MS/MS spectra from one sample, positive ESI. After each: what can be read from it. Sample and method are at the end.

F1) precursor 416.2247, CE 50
Big peaks, >50%: 70.0650 [C4H8N+]
Mid-size peaks, 10-50%: 84.0809 [C5H10N+] / 416.2264 [precursor]
Small peaks, <10%: 84.0446 [C4H6NO+] / 105.9616 / 126.9298
Annotation: Likely formula C16H29N7O6 ([M+H]+, ion C16H30N7O6+). This scan alone may not settle the call. Estimated probability 0.83. Eluted at 783 s.

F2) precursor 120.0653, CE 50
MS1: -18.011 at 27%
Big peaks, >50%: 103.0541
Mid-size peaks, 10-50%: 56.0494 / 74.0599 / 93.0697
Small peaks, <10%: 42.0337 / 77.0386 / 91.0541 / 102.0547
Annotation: Ion formula C4H10NO3+; adduct and structure open. Eluted at 785 s.

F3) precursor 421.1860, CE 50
Big peaks, >50%: 70.0650 [C4H8N+]
Mid-size peaks, 10-50%: 60.0555 / 112.0865 [C5H10N3+] / 273.1206 [C12H19NO6+•] / 290.1462 [C10H20N5O5+ loss of C5H9NOS]
Small peaks, <10%: 120.1474 / 122.0385 / 247.1162 / 323.0498
Annotation: Likely formula C15H28N6O6S ([M+H]+, ion C15H29N6O6S+). Class: Polypeptides. Estimated probability 0.95. Eluted at 785 s.
Possible structures for C15H28N6O6S [M+H]+ (probability): Arg-Asp-Met, CSCCC(NC(=O)C(CC(=O)O)NC(=O)C(N)CCCN=C(N)N)C(=O)O 0.25; not listed 0.75

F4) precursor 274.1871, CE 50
Big peaks, >50%: 70.0650 [C4H8N+]
Mid-size peaks, 10-50%: 60.0555 / 91.9158 / 175.1193 [C6H15N4O2+ loss of C5H9NO]
Small peaks, <10%: 209.7677
Annotation: Tentative composition C11H24N5O3+. Estimated probability 0.85. Eluted at 781 s.

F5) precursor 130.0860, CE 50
Big peaks, >50%: 70.0650 [C4H8N+ loss of C2H4O2] / 71.0490 [C4H7O+ loss of C2H5NO] / 84.0806 [C5H10N+ loss of CH2O2]
Mid-size peaks, 10-50%: 41.0385 [C3H5+ loss of C3H7NO2] / 43.0542 [C3H7+ loss of C3H5NO2] / 60.0555 / 84.0442 [C4H6NO+ loss of C2H6O] / 130.0861 [precursor]
Small peaks, <10%: 56.0494 / 88.0758 [C4H10NO+ loss of C2H2O]
Annotation: Likely formula C6H11NO2 ([M+H]+, ion C6H12NO2+). Estimated probability 0.86. The spectrum may be mixed. Eluted at 781 s.
Possible structures for C6H11NO2 [M+H]+ (probability): 4-Acetamidobutanal, CC(=O)NCCCC=O 0.27; Pipecolic acid, O=C(O)C1CCCCN1 0.04; not listed 0.69

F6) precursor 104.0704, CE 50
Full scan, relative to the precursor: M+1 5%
Big peaks, >50%: 56.0494 [C3H6N+ loss of CH4O2] / 61.0105
Small peaks, <10%: 57.0334 [C3H5O+ loss of CH5NO] / 58.0651 [C3H8N+ loss of CH2O2] / 74.0602 [C3H8NO+ loss of CH2O] / 87.0439 [C4H7O2+ loss of NH3] / 104.0709 [precursor]
Annotation: Likely formula C4H9NO2 ([M+H]+, ion C4H10NO2+). Estimated probability 0.86. Eluted at 784 s.
Possible structures for C4H9NO2 [M+H]+ (probability): (3-aminooxetan-3-yl)methanol, NC1(CO)COC1 0.11; not listed 0.89

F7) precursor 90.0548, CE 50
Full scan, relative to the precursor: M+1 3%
Big peaks, >50%: 44.0494 [C2H6N+ loss of CH2O2]
Small peaks, <10%: 72.0808
Annotation: Likely formula C3H7NO2 ([M+H]+, ion C3H8NO2+). Estimated probability 0.83. Eluted at 785 s.
Possible structures for C3H7NO2 [M+H]+ (probability): Alanine, CC(N)C(=O)O 0.34; not listed 0.66

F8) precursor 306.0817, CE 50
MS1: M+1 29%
Big peaks, >50%: 53.9769 / 84.0446 [C4H6NO+] / 85.0282 [C4H5O2+] / 126.0551 [C6H8NO2+ loss of C5H8O7] / 130.9981 [C4H3O5+ loss of C7H13NO4] / 140.0606 / 264.0660
Annotation: Likely formula C11H15NO9 ([M+H]+, ion C11H16NO9+). This scan alone may not settle the call. Estimated probability 0.71. Eluted at 785 s.

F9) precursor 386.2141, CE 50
Big peaks, >50%: 70.0650 [C4H8N+]
Mid-size peaks, 10-50%: 72.8962 / 112.1067 / 215.8717
Annotation: Likely formula C15H27N7O5 ([M+H]+, ion C15H28N7O5+). Class: Polypeptides. This scan alone may not settle the call. Estimated probability 0.91. Eluted at 782 s.
Possible structures for C15H27N7O5 [M+H]+ (probability): NCC(=O)NCC(=O)N1CCCC1C(=O)NC(CCCN=C(N)N)C(=O)O 0.11; not listed 0.89

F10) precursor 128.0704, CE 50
Big peaks, >50%: 82.0650 [C5H8N+ loss of CH2O2]
Mid-size peaks, 10-50%: 70.0650 [C4H8N+ loss of C2H2O2] / 100.0755 [C5H10NO+ loss of CO] / 128.0704 [precursor]
Annotation: Likely formula C6H9NO2 ([M+H]+, ion C6H10NO2+). Estimated probability 0.83. Eluted at 782 s.
Possible structures for C6H9NO2 [M+H]+ (probability): 3-amino-6-methylideneoxan-2-one, C=C1CCC(N)C(=O)O1 0.07; 1-(methylamino)-3-oxabicyclo[3.1.0]hexan-2-one, CNC12CC1COC2=O 0.03; not listed 0.90

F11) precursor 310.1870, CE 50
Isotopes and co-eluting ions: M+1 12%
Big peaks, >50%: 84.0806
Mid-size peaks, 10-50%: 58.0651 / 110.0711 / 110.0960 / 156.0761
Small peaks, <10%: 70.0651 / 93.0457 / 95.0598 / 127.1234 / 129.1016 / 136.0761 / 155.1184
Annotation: Ranked ion formulas (unconfirmed): C14H24N5O3+ (score 0.90, explains 60%). The first would be C14H23N5O3 as [M+H]+. Under C14H24N5O3+: assigned ions: 156.0761 C6H10N3O2+, 127.1234 C7H15N2+, 110.0960 C7H12N+, 110.0711 C5H8N3+, 84.0806 C5H10N+, 70.0651 C4H8N+, 58.0651 C3H8N+. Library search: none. Eluted at 783 s.

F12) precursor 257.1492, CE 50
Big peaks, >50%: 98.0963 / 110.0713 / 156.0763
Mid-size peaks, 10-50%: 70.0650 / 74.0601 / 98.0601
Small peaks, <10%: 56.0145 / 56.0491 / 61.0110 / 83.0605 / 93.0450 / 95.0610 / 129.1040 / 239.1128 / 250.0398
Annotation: Tentative composition C12H21N2O4+. This scan alone may not settle the call. The spectrum may be mixed. Eluted at 782 s.

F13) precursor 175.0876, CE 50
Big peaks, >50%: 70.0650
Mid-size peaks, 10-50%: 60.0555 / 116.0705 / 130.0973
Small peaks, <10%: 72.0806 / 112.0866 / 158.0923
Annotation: No formula scored well. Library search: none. The spectrum may be mixed. Eluted at 785 s.

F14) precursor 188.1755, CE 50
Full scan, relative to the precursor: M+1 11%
Big peaks, >50%: 58.0652 [C3H8N+ loss of C6H14N2O] / 72.0808 [C4H10N+ loss of C5H12N2O] / 85.0840 / 86.0964 [C5H12N+ loss of C4H10N2O] / 115.0945 / 172.1530
Mid-size peaks, 10-50%: 44.0494 [C2H6N+ loss of C7H16N2O] / 59.0686 / 66.0845 / 73.0840 / 84.0807 [C5H10N+ loss of C4H12N2O] / 94.9513 / 94.9873 / 112.1120 [C7H14N+ loss of C2H8N2O] / 113.1159 / 114.0918 [C6H12NO+ loss of C3H10N2]
Annotation: Likely formula C9H21N3O ([M+H]+, ion C9H22N3O+). Estimated probability 0.78. Eluted at 784 s.
Possible structures (probability): N8-Acetylspermidine, CC(=O)NCCCCNCCCN as [M+H]+ 0.28; N1-Acetylspermidine, CC(=O)NCCCNCCCCN as [M+H]+ 0.04; N-(4-aminobutyl)-3-methylbut-2-enamide, CC(C)=CC(=O)NCCCCN as [M+NH4]+ 0.03; not listed 0.65

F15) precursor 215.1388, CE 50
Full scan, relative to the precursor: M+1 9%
Big peaks, >50%: 70.0650 [C4H8N+ loss of C6H11NO3]
Annotation: Likely H-Pro-Val-OH, CC(C)C(NC(=O)C1CCCN1)C(=O)O or a close isomer (C10H18N2O3, [M+H]+). Class: Carboxylic acids and derivatives. Estimated probability 0.77. Eluted at 783 s.
Possible structures for C10H18N2O3 [M+H]+ (probability): H-Pro-Val-OH, CC(C)C(NC(=O)C1CCCN1)C(=O)O 0.77; not listed 0.23

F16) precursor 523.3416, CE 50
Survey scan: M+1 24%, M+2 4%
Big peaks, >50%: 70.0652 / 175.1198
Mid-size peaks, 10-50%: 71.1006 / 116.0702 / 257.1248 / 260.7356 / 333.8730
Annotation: Low-mass fragments fit 116.0702 C5H10NO2+, 70.0652 C4H8N+. Often a marker: 70.0652 (proline immonium); isomers are possible. No formula scored well. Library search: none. Eluted at 784 s.

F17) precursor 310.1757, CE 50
Big peaks, >50%: 84.0807 [C5H10N+]
Mid-size peaks, 10-50%: 110.0711 [C5H8N3+]
Small peaks, <10%: 56.0496 / 58.0650 [C3H8N+] / 110.0962 [C7H12N+] / 127.1230 / 129.1025 [C6H13N2O+ loss of C9H11NO3] / 156.0770 [C6H10N3O2+ loss of C9H14O2]
Annotation: Likely formula C15H23N3O4 ([M+H]+, ion C15H24N3O4+). This scan alone may not settle the call. Estimated probability 0.93. The spectrum may be mixed. Eluted at 784 s.
Possible structures for C15H23N3O4 [M+H]+ (probability): H-Lys-Tyr-OH, NCCCCC(N)C(=O)NC(Cc1ccc(O)cc1)C(=O)O 0.44; tyrosyllysine, NCCCCC(NC(=O)C(N)Cc1ccc(O)cc1)C(=O)O 0.06; not listed 0.50

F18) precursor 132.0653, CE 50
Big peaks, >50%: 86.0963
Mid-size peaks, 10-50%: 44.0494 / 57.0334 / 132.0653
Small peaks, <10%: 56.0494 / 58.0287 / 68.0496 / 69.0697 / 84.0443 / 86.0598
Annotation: Ion formula C5H10NO3+; adduct and structure open. Much of the strong signal is not assigned to this ion. The spectrum may be mixed. Eluted at 783 s.

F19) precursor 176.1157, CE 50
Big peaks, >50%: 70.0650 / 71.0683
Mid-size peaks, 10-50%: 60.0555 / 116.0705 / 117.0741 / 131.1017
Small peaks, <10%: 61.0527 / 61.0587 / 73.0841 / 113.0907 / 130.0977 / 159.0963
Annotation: Low-mass fragments fit 116.0705 C5H10NO2+, 70.0650 C4H8N+. Often a marker: 70.0650 (proline immonium); isomers are possible. No formula scored well. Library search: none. The spectrum may be mixed. Eluted at 784 s.

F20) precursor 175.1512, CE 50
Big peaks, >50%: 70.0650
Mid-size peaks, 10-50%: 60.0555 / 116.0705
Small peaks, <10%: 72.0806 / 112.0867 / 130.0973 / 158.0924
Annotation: No formula scored well. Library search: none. The spectrum may be mixed. Eluted at 783 s.

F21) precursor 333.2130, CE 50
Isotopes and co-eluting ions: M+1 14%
Big peaks, >50%: 84.0807 [C5H10N+] / 129.1021 [C6H13N2O+]
Mid-size peaks, 10-50%: 60.0443 [C2H6NO+]
Small peaks, <10%: 72.0808 / 91.0543 [C7H7+] / 216.1348 [C9H18N3O3+ loss of C5H11NO2] / 234.1457 / 246.1810
Annotation: Tentatively Ser-Lys-Val, CC(C)C(NC(=O)C(CCCCN)NC(=O)C(N)CO)C(=O)O or a related isomer (C14H28N4O5, [M+H]+). Class: Polypeptides. Estimated probability 0.57. Eluted at 786 s.
Possible structures for C14H28N4O5 [M+H]+ (probability): Ser-Lys-Val, CC(C)C(NC(=O)C(CCCCN)NC(=O)C(N)CO)C(=O)O 0.57; not listed 0.43

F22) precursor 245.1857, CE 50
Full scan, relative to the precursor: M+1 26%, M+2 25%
Big peaks, >50%: 86.0963 [C5H12N+ loss of C7H13NO3]
Mid-size peaks, 10-50%: 70.0650 [C4H8N+ loss of C8H17NO3] / 84.0810 [C5H10N+ loss of C7H15NO3]
Small peaks, <10%: 69.0698 [C5H9+ loss of C7H16N2O3] / 85.0845 / 107.0005 / 120.0804 [C8H10N+ loss of C4H15NO3] / 125.0706 [C6H9N2O+ loss of C6H16O2] / 130.0856 [C6H12NO2+ loss of C6H13NO] / 136.0444
Annotation: Tentatively H-Leu-Ile-OH, CCC(C)C(NC(=O)C(N)CC(C)C)C(=O)O or a related isomer (C12H24N2O3, [M+H]+). Estimated probability 0.56. Eluted at 784 s.

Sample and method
Species: Escherichia coli
Mass spectrometer: Thermo Orbitrap Exploris 240
Sample metadata: time: 0 h; dose: 4x MIC; strain: clinical isolate; material: culture supernatant
Dataset: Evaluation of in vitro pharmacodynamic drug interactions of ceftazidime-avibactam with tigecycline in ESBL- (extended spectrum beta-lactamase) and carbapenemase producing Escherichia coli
